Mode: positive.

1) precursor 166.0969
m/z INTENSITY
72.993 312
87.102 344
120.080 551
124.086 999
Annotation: Ion C8H12N3O+, likely [M+H]+ of C8H11N3O; structure open. RT = 4.0 min CE 35.

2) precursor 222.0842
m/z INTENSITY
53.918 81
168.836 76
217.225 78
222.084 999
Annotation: Composition C8H13N3NaO3+; not identified further. Another ion of the same compound would help confirm this. RT = 4.0 min CE 35.

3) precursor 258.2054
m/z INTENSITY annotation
70.065 240 C4H8N+
101.859 210
103.990 180
147.116 327 C11H15+
223.169 259 C14H23O2+ (H2O + NH3 lost)
258.205 999 C14H28NO3+ precursor
Annotation: Ion formula probably C14H28NO3+. RT = 4.0 min CE 35.

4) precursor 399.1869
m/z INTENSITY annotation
69.103 244
70.065 999 C4H8N+
70.942 287
103.040 242
116.070 429 C5H10NO2+
128.070 717 C6H10NO2+
173.092 554 C7H13N2O3+
201.122 719 C9H17N2O3+
227.102 286 C10H15N2O4+
274.215 692
Annotation: Ion formula probably C17H27N4O7+. RT = 4.0 min CE 35.

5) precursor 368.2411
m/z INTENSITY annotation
168.138 210 C10H18NO+
186.148 416 C10H20NO2+
270.118 182
358.258 165
360.402 196
368.241 999 C20H34NO5+ precursor
Annotation: Ion formula probably C20H34NO5+. This scan alone may not settle the call. RT = 4.0 min CE 35.

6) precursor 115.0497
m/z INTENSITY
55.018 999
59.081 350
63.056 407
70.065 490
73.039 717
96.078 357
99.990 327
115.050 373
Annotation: Ion C4H7N2O2+, likely [M+H]+ of C4H6N2O2; structure open. RT = 4.0 min CE 35.

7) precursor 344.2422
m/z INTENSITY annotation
72.080 77 C4H10N+
83.104 72
89.059 999
122.096 88 C8H12N+
128.070 71 C6H10NO2+
133.085 478
158.117 200 C8H16NO2+
177.112 108
185.091 126
202.144 76
256.128 303
312.200 70
327.200 293
344.243 378 C18H34NO5+ precursor
Annotation: Ion formula probably C18H34NO5+. The call may need more than this one scan. The spectrum may be mixed. RT = 4.0 min CE 35.

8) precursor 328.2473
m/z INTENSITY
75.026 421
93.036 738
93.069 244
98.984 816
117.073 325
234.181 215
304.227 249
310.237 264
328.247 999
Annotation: Ion formula probably C18H34NO4+. Another ion of the same compound would help confirm this. Some main peaks are unassigned, so the spectrum may be mixed. RT = 4.0 min CE 35.

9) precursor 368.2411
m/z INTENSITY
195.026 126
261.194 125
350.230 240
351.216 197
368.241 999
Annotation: Ion formula probably C20H34NO5+. This scan alone may not settle the call. RT = 4.0 min CE 35.

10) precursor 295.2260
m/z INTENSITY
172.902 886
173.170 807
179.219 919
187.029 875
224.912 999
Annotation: Composition C18H31O3+; not identified further. This scan alone may not settle the call. Some main peaks are unassigned, so the spectrum may be mixed. RT = 4.0 min CE 35.

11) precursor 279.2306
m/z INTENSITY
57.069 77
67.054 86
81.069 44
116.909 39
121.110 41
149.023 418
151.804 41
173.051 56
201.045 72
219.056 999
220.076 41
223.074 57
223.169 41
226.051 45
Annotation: Composition C18H31O2+; not identified further. This scan alone may not settle the call. The spectrum may be mixed. RT = 4.1 min CE 35.

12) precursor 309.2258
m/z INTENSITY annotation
59.049 999 C3H7O+
129.049 231
187.790 214
236.848 201
Annotation: Tentatively PPG (5), CC(O)COC(C)COC(C)COC(C)COC(C)CO (C15H32O6, [M+H]+). This scan alone may not settle the call. RT = 4.1 min CE 35.
Structure candidates for C15H32O6 [M+H]+, most likely first: PPG (5), CC(O)COC(C)COC(C)COC(C)COC(C)CO (0.53); something else (0.47)

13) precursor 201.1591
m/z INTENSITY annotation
55.906 167
82.069 173
85.099 164
113.963 244
138.127 488 C9H16N+ (CH5NO2 lost)
144.150 177
156.005 177
159.085 163
183.149 286 C10H19N2O+ (H2O lost)
184.132 182 C10H18NO2+ (NH3 lost)
201.159 999 C10H21N2O2+ precursor
Annotation: Ion formula probably C10H21N2O2+. RT = 4.1 min CE 35.
Structure candidates for C10H20N2O2 [M+H]+, most likely first: 2-amino-9-iminodecanoic acid, CC(=N)CCCCCCC(N)C(=O)O (0.11); something else (0.89)

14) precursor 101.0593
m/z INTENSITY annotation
55.010 35
59.049 999 C3H7O+ (C2H2O lost)
101.059 234 C5H9O2+ precursor
Annotation: Ion C5H9O2+, likely [M+H]+ of C5H8O2; structure open. This scan alone may not settle the call. RT = 4.1 min CE 35.
Structure candidates for C5H8O2 [M+H]+, most likely first: CCC(=O)C(C)=O (0.31); Allyl acetate, C=CCOC(C)=O (0.05); 2,2-dimethyl-4-methylidene-1,3-dioxetane, C=C1OC(C)(C)O1 (0.03); something else (0.61)

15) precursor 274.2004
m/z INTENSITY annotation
57.070 167 C4H9+
63.019 104
72.081 174 C4H10N+
90.054 108 C3H8NO2+
95.085 110 C7H11+
108.856 104
122.846 110
158.117 152 C8H16NO2+
199.064 103
214.179 999 C12H24NO2+ (C2H4O2 lost)
215.074 106
223.752 104
256.129 119
274.201 819 C14H28NO4+ precursor
Annotation: Ion formula probably C14H28NO4+. RT = 4.1 min CE 35.
Structure candidates for C14H27NO4 [M+H]+, most likely first: 3-[2-carboxyethyl(octyl)amino]propanoic acid, CCCCCCCCN(CCC(=O)O)CCC(=O)O (0.25); something else (0.75)

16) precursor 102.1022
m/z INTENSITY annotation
58.065 47 C3H8N+ (CH4N2 lost)
60.055 191
60.080 309 C3H10N+ (CH2N2 lost)
74.096 24
75.959 9
84.044 12
85.076 265 C4H9N2+ (NH3 lost)
102.102 999 C4H12N3+ precursor
Annotation: Tentatively 2-propylguanidine, CCCN=C(N)N (C4H11N3, [M+H]+). Likely class: Organonitrogen compounds. RT = 4.1 min CE 35.
Structure candidates for C4H11N3 [M+H]+, most likely first: 2-propylguanidine, CCCN=C(N)N (0.53); something else (0.47)

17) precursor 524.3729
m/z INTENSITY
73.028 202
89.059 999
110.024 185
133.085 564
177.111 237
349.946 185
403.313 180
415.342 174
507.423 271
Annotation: Formula: undetermined. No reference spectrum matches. RT = 4.1 min CE 35.

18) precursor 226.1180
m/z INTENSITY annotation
97.019 307
117.970 290
209.091 999 C10H13N2O3+ (NH3 lost)
Annotation: Ion formula probably C10H16N3O3+. RT = 4.1 min CE 35.

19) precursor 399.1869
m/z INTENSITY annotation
116.070 377 C5H10NO2+
128.070 999 C6H10NO2+
156.065 188 C7H10NO3+
173.091 400 C7H13N2O3+
199.107 212 C9H15N2O3+
218.984 105
222.918 102
227.102 196 C10H15N2O4+
238.201 118
284.123 126 C12H18N3O5+
Annotation: Ion C17H27N4O7+, likely [M+H]+ of C17H26N4O7; structure open. Likely class: Polypeptides. RT = 4.1 min CE 35.

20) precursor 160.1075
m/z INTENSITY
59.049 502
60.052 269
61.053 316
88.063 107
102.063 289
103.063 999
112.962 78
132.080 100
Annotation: Ion C6H14N3O2+, likely [M+H]+ of C6H13N3O2; structure open. RT = 4.1 min CE 35.

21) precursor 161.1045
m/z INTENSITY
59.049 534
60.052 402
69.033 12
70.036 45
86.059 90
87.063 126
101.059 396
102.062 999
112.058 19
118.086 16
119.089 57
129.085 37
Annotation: Formula: undetermined. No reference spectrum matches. The spectrum may be mixed. RT = 4.2 min CE 35.

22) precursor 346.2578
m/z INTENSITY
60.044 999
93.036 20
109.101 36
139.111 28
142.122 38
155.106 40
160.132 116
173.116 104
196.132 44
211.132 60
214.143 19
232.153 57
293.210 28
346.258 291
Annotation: Formula candidates: C18H36NO5+ (score 0.76, explains 84%). If right, neutral C18H35NO5, [M+H]+. Assuming C18H36NO5+: fragments: 232.153 C11H22NO4+, 173.116 C9H17O3+, 160.132 C8H18NO2+, 60.044 C2H6NO+. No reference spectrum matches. RT = 4.2 min CE 35.

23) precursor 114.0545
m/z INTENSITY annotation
55.054 98 C4H7+ (CHNO2 lost)
86.060 999 C4H8NO+ (CO lost)
96.080 63
111.971 64
114.054 84 C5H8NO2+ precursor
Annotation: Ion C5H8NO2+, likely [M+H]+ of C5H7NO2; structure open. RT = 4.2 min CE 35.

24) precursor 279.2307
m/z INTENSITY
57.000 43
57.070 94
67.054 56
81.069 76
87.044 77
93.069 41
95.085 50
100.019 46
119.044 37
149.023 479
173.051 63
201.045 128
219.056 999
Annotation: Composition C18H31O2+; not identified further. Some main peaks are unassigned, so the spectrum may be mixed. The spectrum may be mixed. RT = 4.2 min CE 35.

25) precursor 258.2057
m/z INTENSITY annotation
69.070 156 C5H9+
104.137 92
237.126 115
240.195 511 C14H26NO2+ (H2O lost)
258.206 999 C14H28NO3+ precursor
Annotation: Ion formula probably C14H28NO3+. RT = 4.2 min CE 35.
Structure candidates for C14H27NO3 [M+H]+, most likely first: CC1NC(CCCCCCCC(=O)O)CCC1O (0.14); something else (0.86)

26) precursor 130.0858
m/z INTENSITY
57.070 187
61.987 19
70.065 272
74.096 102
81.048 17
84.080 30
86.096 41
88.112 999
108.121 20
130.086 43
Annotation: Ion C6H12NO2+, likely [M+H]+ of C6H11NO2; structure open. The spectrum may be mixed. RT = 4.2 min CE 35.

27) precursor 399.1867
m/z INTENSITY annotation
70.065 210 C4H8N+
72.901 154
116.070 695 C5H10NO2+
127.008 206
128.070 999 C6H10NO2+
144.146 162
173.091 619 C7H13N2O3+
199.107 289 C9H15N2O3+
215.052 199 C7H9N3O5+•
227.102 219 C10H15N2O4+
329.368 215
382.985 182
Annotation: Ion C17H27N4O7+, likely [M+H]+ of C17H26N4O7; structure open. Likely class: Polypeptides. RT = 4.2 min CE 35.

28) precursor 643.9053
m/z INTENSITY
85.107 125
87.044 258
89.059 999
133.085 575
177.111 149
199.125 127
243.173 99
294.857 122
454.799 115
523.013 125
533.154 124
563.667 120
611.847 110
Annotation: Formula: undetermined. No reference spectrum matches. The spectrum may be mixed. RT = 4.2 min CE 35.

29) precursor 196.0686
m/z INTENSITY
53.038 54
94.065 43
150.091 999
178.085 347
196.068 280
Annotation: Ion formula probably C6H11N3NaO3+. Another ion of the same compound would help confirm this. Some main peaks are unassigned, so the spectrum may be mixed. RT = 4.2 min CE 35.

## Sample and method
Organism or sample type: Homo sapiens
Mass spectrometer: Obitrap ID-X Tribrid
Run details: material: tibial bone; method: HILIC, positive ESI, metabolomics; clinical group: deceased body donor; time: 872 days post-mortem; decomposition stage: Skeletonised
Dataset: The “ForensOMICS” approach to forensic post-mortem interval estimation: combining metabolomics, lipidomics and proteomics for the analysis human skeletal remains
